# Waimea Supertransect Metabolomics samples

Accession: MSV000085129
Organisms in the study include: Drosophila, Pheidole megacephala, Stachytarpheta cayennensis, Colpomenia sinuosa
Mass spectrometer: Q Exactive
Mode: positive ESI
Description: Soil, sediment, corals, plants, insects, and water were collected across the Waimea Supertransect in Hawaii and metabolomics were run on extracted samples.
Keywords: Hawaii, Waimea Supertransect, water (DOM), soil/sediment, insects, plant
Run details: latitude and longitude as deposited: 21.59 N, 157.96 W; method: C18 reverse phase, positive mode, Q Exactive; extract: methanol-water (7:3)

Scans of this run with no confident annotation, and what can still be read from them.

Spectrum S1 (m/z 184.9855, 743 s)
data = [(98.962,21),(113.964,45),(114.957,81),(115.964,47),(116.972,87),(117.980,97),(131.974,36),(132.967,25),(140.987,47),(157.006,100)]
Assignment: Reads as inorganic or metal-containing ion.

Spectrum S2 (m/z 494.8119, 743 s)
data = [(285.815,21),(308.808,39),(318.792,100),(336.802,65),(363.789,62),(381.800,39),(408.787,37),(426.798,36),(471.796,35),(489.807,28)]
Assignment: Reads as inorganic or metal-containing ion.

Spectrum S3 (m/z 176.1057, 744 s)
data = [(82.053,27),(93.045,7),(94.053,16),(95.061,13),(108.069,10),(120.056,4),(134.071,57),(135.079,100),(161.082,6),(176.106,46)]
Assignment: No confident formula. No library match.
